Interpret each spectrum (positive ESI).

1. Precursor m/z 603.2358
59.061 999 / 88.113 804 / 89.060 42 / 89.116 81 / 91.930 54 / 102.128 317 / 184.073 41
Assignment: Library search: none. No confident formula. By mass alone: 102.128 C6H16N+, 88.113 C5H14N+, 59.061 C2H7N2+. Observed at 2.5 min.

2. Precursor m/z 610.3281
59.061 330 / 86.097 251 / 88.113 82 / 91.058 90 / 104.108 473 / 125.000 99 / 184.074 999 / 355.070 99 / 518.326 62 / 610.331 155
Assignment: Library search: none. No confident formula. By mass alone: 104.108 C5H14NO+, 88.113 C5H14N+, 86.097 C5H12N+, 59.061 C2H7N2+. Observed at 2.6 min.

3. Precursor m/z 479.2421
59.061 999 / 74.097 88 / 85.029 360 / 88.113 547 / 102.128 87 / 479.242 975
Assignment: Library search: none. No confident formula. By mass alone: 102.128 C6H16N+, 88.113 C5H14N+, 85.029 C4H5O2+, 74.097 C4H12N+, 59.061 C2H7N2+. Observed at 2.6 min.

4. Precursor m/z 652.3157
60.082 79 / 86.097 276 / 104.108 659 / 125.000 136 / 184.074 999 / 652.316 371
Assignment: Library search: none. No confident formula. By mass alone: 104.108 C5H14NO+, 86.097 C5H12N+, 60.082 C3H10N+. Observed at 2.6 min.

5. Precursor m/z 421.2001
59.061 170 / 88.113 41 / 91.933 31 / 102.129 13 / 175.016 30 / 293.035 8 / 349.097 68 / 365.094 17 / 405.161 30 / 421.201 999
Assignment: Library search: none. No confident formula. By mass alone: 102.129 C6H16N+, 88.113 C5H14N+, 59.061 C2H7N2+. Observed at 2.6 min.

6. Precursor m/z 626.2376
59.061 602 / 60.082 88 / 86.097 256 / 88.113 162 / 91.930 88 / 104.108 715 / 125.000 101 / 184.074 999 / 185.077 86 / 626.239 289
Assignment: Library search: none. No confident formula. By mass alone: 104.108 C5H14NO+, 88.113 C5H14N+, 86.097 C5H12N+, 60.082 C3H10N+, 59.061 C2H7N2+. Observed at 2.6 min.

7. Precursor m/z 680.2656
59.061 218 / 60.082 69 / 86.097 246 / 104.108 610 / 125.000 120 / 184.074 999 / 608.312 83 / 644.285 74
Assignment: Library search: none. No confident formula. By mass alone: 104.108 C5H14NO+, 86.097 C5H12N+, 60.082 C3H10N+, 59.061 C2H7N2+. Observed at 2.6 min.

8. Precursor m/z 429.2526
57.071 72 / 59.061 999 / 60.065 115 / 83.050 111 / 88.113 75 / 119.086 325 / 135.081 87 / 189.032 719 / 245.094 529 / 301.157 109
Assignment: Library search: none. No confident formula. By mass alone: 119.086 C9H11+, 88.113 C5H14N+, 59.061 C2H7N2+, 57.071 C4H9+. Observed at 2.6 min.

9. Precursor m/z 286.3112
57.071 58 C4H9+ / 59.061 37 / 62.061 46 C2H8NO+ / 71.086 40 C5H11+ / 84.960 39 / 113.060 207 / 212.238 75 C14H30N+ / 230.248 471 C14H32NO+ / 231.252 68 / 286.311 999 C18H40NO+ (precursor)
Assignment: Ion formula probably C18H40NO+. (p = 0.80). Observed at 2.6 min.

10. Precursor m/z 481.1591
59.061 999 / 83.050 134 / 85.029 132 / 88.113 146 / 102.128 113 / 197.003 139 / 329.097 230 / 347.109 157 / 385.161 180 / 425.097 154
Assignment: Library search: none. Formula candidates: C17H29N4O10S+ (83% of fragment height). Losses from the precursor: C4H8 to 425.097. By mass alone: 102.128 C6H16N+, 88.113 C5H14N+, 85.029 C4H5O2+, 59.061 C2H7N2+. Observed at 2.6 min.

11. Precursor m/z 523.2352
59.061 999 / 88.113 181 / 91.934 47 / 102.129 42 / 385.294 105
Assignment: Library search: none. No confident formula. By mass alone: 88.113 C5H14N+, 59.061 C2H7N2+. Observed at 2.6 min.

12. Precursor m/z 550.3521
59.061 826 / 86.097 300 C5H12N+ / 88.113 233 C5H14N+ / 102.128 83 C6H16N+ / 104.108 728 C5H14NO+ / 125.000 97 C2H6O4P+ / 184.074 999 / 518.326 376 C26H49NO7P+ / 519.328 86 / 550.352 163 C27H53NO8P+ (precursor)
Assignment: Ion formula probably C27H53NO8P+. (p = 0.65). Observed at 2.6 min.

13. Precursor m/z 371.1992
57.071 140 C4H9+ / 59.061 177 C2H7N2+ / 85.029 440 C4H5O2+ / 85.066 122 C5H9O+ / 175.016 999 / 231.079 136 C12H11N2O3+ / 259.074 152 C13H11N2O4+ / 315.136 989 C17H19N2O4+ / 316.139 114 / 371.199 439 C21H27N2O4+ (precursor)
Assignment: C21H27N2O4+; most likely C21H26N2O4 as [M+H]+. No structure assigned. (p = 0.76). Observed at 2.6 min.

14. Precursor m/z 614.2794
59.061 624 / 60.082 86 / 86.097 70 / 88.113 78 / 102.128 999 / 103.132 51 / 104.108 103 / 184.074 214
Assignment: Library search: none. No confident formula. By mass alone: 104.108 C5H14NO+, 102.128 C6H16N+, 88.113 C5H14N+, 86.097 C5H12N+, 60.082 C3H10N+, 59.061 C2H7N2+. Observed at 2.6 min.

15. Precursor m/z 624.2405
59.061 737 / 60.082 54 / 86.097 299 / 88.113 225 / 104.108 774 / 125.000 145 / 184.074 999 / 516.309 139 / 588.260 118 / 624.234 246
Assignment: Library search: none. No confident formula. By mass alone: 104.108 C5H14NO+, 88.113 C5H14N+, 86.097 C5H12N+, 60.082 C3H10N+, 59.061 C2H7N2+. Observed at 2.6 min.

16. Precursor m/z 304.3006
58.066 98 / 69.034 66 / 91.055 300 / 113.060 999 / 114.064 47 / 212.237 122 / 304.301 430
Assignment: Ion formula C21H38N+; adduct and structure open. Much of the strong signal is not assigned to this ion. Observed at 2.6 min.

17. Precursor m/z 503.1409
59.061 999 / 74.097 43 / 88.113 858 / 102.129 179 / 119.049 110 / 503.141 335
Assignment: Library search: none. No confident formula. By mass alone: 102.129 C6H16N+, 88.113 C5H14N+, 59.061 C2H7N2+. Observed at 2.6 min.

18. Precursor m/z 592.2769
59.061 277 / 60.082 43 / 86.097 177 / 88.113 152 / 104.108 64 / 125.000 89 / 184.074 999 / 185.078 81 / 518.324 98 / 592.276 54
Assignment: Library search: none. No confident formula. By mass alone: 104.108 C5H14NO+, 88.113 C5H14N+, 86.097 C5H12N+, 59.061 C2H7N2+. Observed at 2.7 min.

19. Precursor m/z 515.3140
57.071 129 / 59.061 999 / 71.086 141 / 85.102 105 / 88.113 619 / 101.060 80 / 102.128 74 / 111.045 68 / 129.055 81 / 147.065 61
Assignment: Ion formula probably C29H48KO5+. Another ion of the same compound would help confirm this. Much of the strong signal is not assigned to this ion. Observed at 2.7 min.

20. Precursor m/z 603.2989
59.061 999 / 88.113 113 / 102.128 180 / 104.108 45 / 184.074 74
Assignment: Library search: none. No confident formula. By mass alone: 102.128 C6H16N+, 88.113 C5H14N+, 59.061 C2H7N2+. Observed at 2.7 min.

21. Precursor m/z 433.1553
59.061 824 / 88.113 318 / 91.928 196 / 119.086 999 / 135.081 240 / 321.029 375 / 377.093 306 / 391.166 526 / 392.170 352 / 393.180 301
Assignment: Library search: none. No confident formula. Losses from the precursor: C4H8 to 377.093. By mass alone: 119.086 C9H11+, 88.113 C5H14N+, 59.061 C2H7N2+. Observed at 2.7 min.

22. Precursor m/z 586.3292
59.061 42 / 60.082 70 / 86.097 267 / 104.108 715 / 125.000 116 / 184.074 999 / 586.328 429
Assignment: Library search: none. No confident formula. By mass alone: 104.108 C5H14NO+, 86.097 C5H12N+, 60.082 C3H10N+. Observed at 2.7 min.

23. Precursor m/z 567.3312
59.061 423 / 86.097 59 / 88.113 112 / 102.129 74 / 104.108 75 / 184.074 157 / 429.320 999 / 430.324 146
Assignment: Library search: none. No confident formula. By mass alone: 104.108 C5H14NO+, 102.129 C6H16N+, 88.113 C5H14N+, 86.097 C5H12N+, 59.061 C2H7N2+. Observed at 2.7 min.

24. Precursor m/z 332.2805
57.071 43 C4H9+ / 70.066 137 C4H8N+ / 81.071 52 C6H9+ / 88.076 238 C4H10NO+ / 102.092 181 C5H12NO+ / 103.040 240 C4H7O3+ / 107.087 38 C8H11+ / 256.264 885 C16H34NO+ / 257.267 200 / 332.281 999 C18H38NO4+ (precursor)
Assignment: Ion formula probably C18H38NO4+. (p = 0.73). Observed at 2.7 min.

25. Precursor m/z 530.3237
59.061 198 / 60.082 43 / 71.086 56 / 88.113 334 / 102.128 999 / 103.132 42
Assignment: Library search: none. Formula candidates: C29H44N3O6+ (88% of fragment height). By mass alone: 102.128 C6H16N+, 88.113 C5H14N+, 71.086 C5H11+, 59.061 C2H7N2+. Observed at 2.7 min.

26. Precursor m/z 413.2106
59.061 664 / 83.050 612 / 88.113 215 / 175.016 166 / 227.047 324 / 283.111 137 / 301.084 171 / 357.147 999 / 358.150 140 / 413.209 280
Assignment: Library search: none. No confident formula. By mass alone: 88.113 C5H14N+, 59.061 C2H7N2+. Observed at 2.7 min.

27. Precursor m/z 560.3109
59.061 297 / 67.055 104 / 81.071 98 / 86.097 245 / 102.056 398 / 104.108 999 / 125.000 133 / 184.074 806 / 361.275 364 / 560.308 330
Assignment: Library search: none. No confident formula. By mass alone: 104.108 C5H14NO+, 102.056 C4H8NO2+, 86.097 C5H12N+, 81.071 C6H9+, 67.055 C5H7+, 59.061 C2H7N2+. Observed at 2.7 min.

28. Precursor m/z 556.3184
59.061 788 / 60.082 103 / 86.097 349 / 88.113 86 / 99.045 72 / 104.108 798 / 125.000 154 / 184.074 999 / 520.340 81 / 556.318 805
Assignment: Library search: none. No confident formula. By mass alone: 104.108 C5H14NO+, 99.045 C5H7O2+, 88.113 C5H14N+, 86.097 C5H12N+, 60.082 C3H10N+, 59.061 C2H7N2+. Observed at 2.7 min.

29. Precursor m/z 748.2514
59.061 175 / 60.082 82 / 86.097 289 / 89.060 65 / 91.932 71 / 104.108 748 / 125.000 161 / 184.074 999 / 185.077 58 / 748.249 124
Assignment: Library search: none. No confident formula. By mass alone: 104.108 C5H14NO+, 89.060 C4H9O2+, 86.097 C5H12N+, 60.082 C3H10N+, 59.061 C2H7N2+. Observed at 2.8 min.

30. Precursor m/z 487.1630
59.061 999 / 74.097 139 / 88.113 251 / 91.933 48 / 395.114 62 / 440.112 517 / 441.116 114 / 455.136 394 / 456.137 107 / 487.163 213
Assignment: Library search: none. No confident formula. By mass alone: 88.113 C5H14N+, 74.097 C4H12N+, 59.061 C2H7N2+. Observed at 2.8 min.

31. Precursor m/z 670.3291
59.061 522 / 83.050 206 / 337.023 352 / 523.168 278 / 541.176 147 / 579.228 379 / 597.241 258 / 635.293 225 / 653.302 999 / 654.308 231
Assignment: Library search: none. Formula candidates: C34H48N5O7S+ (92% of fragment height); C34H45FN5O8+ (96% of fragment height). Losses from the precursor: H2O + NH3 to 635.293. By mass alone: 59.061 C2H7N2+. Observed at 2.8 min.

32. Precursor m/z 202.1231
174.092 410 C11H12NO+ / 175.095 35 / 202.123 999 C13H16NO+ (precursor)
Assignment: [M+H]+ of C13H15NO; best candidate, uncertain: 6-ethoxy-2,4-dimethylquinoline, CCOc1ccc2nc(C)cc(C)c2c1. (p = 0.67). Observed at 2.8 min.
Structure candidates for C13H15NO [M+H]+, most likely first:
  0.67 6-ethoxy-2,4-dimethylquinoline, CCOc1ccc2nc(C)cc(C)c2c1
  0.33 not listed

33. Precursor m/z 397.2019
59.061 539 / 83.050 122 C5H7O+ / 95.050 178 C6H7O+ / 101.024 287 C4H5O3+ / 107.086 780 C8H11+ / 119.086 752 C9H11+ / 133.065 539 C9H9O+ / 135.081 999 C9H11O+ / 207.102 487 C12H15O3+ / 263.128 219 C15H19O4+
Assignment: C24H29O5+; most likely C24H28O5 as [M+H]+. No structure assigned. (p = 0.74). Observed at 2.8 min.

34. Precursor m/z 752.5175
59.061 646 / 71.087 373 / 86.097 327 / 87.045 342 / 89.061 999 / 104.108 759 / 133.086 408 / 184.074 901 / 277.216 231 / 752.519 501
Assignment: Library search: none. No confident formula. By mass alone: 104.108 C5H14NO+, 89.061 C4H9O2+, 87.045 C4H7O2+, 86.097 C5H12N+, 71.087 C5H11+, 59.061 C2H7N2+. Observed at 2.8 min.

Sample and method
Organism: Homo sapiens
Mass spectrometer: Q-Exactive
Preparation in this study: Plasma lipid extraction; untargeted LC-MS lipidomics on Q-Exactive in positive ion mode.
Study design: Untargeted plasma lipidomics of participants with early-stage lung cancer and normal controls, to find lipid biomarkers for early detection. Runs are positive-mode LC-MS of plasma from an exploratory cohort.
Material: plasma
Method: positive mode LC-MS, Q-Exactive
Clinical group: normal control
Study: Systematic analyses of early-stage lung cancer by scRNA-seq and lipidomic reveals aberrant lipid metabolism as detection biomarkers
